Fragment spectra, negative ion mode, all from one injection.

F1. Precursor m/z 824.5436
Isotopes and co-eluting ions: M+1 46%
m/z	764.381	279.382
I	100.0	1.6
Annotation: Best ion formula, uncertain: C45H79NO10P-. A better scan would help confirm this. Some main peaks are unassigned, so the spectrum may be mixed. RT = 4628 s CE 35.

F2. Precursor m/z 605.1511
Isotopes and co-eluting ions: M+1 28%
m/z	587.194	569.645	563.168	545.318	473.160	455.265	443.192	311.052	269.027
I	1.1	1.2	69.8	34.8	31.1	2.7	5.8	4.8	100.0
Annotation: Composition C28H29O15-; not identified further. A better scan would help confirm this. Some main peaks are unassigned, so the spectrum may be mixed. RT = 4562 s CE 35.

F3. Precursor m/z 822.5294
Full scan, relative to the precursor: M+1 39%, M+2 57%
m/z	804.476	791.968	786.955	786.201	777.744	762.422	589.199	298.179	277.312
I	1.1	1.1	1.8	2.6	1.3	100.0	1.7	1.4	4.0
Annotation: Best ion formula, uncertain: C45H77NO10P-. Some main peaks are unassigned, so the spectrum may be mixed. RT = 4537 s CE 35.

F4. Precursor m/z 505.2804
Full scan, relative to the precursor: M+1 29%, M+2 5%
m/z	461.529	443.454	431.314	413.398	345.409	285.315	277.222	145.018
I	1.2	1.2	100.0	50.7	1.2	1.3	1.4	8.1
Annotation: Best ion formula, uncertain: C28H41O8-. A better scan would help confirm this. Some main peaks are unassigned, so the spectrum may be mixed. RT = 4628 s CE 35.

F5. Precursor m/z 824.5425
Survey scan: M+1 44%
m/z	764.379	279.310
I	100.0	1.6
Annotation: Best ion formula, uncertain: C45H79NO10P-. A better scan would help confirm this. Some main peaks are unassigned, so the spectrum may be mixed. RT = 4663 s CE 35.

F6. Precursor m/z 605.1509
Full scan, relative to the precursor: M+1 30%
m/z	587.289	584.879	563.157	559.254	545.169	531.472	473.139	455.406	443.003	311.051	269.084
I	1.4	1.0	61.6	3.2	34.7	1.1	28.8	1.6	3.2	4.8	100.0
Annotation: Best ion formula, uncertain: C28H29O15-. A better scan would help confirm this. RT = 4629 s CE 35.

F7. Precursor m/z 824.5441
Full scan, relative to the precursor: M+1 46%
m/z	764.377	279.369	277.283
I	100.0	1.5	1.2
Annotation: Best ion formula, uncertain: C45H79NO10P-. A better scan would help confirm this. Some main peaks are unassigned, so the spectrum may be mixed. RT = 4556 s CE 35.

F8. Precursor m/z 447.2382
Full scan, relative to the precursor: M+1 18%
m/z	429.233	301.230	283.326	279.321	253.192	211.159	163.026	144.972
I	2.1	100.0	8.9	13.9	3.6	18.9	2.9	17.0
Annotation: Best ion formula, uncertain: C25H35O7-. A better scan would help confirm this. Some main peaks are unassigned, so the spectrum may be mixed. RT = 4571 s CE 35.

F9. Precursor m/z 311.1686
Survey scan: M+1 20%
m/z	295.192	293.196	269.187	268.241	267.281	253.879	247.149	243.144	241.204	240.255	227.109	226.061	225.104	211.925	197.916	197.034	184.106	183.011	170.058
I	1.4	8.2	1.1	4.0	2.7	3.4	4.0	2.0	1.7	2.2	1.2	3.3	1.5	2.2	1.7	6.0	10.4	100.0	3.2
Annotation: Ranked ion formulas (unconfirmed): C17H27O3S-, score 0.09. RT = 4638 s CE 35.

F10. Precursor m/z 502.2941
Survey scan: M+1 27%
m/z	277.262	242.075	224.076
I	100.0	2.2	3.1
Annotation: Best ion formula, uncertain: C25H45NO7P-. This ion alone may not settle the call. RT = 4595 s CE 35.

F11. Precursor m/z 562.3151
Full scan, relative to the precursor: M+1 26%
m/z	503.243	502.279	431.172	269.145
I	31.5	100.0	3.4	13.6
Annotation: Best ion formula, uncertain: C27H49NO9P-. A better scan would help confirm this. Some main peaks are unassigned, so the spectrum may be mixed. RT = 4594 s CE 35.

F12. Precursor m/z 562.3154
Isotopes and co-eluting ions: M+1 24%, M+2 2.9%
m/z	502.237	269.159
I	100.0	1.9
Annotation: Best ion formula, uncertain: C27H49NO9P-. A better scan would help confirm this. RT = 4591 s CE 35.

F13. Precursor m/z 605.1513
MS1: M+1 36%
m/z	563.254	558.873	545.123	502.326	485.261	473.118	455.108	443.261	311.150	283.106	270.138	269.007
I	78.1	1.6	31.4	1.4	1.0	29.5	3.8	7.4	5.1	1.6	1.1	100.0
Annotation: Best ion formula, uncertain: C28H29O15-. A better scan would help confirm this. Some main peaks are unassigned, so the spectrum may be mixed. RT = 4596 s CE 35.

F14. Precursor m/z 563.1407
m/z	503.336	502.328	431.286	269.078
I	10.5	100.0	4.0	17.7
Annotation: Composition C26H27O14-; not identified further. A better scan would help confirm this. Some main peaks are unassigned, so the spectrum may be mixed. The spectrum may be mixed. RT = 4589 s CE 35.

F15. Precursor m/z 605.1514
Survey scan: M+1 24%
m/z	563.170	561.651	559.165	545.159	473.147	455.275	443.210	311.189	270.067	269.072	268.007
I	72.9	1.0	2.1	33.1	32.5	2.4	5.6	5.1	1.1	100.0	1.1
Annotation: Best ion formula, uncertain: C28H29O15-. A better scan would help confirm this. Some main peaks are unassigned, so the spectrum may be mixed. RT = 4528 s CE 35.

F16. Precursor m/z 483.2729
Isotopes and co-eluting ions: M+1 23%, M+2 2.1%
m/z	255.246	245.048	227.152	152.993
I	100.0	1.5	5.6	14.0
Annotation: Best ion formula, uncertain: C22H44O9P-. Some main peaks are unassigned, so the spectrum may be mixed. RT = 4635 s CE 35.

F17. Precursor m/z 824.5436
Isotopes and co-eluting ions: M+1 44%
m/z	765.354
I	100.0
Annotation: Best ion formula, uncertain: C45H79NO10P-. A better scan would help confirm this. Some main peaks are unassigned, so the spectrum may be mixed. RT = 4613 s CE 35.

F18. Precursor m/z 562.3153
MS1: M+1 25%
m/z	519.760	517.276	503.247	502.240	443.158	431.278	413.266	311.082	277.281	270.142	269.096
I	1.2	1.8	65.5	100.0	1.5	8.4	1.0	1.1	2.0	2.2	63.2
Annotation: Best ion formula, uncertain: C27H49NO9P-. A better scan would help confirm this. Some main peaks are unassigned, so the spectrum may be mixed. RT = 4519 s CE 35.

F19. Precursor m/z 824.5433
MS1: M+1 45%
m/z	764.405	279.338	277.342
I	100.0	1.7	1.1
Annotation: Best ion formula, uncertain: C45H79NO10P-. A better scan would help confirm this. Some main peaks are unassigned, so the spectrum may be mixed. RT = 4625 s CE 35.

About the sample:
Listed for the study as a whole: Petroselinum crispum, blank sample
MS platform: LTQ-FT (Thermo Fisher Scientific)
This injection: organism: Petroselinum crispum; cultivar: Paramount; tissue: shoot
Data set: LC-MS analysis of parsley
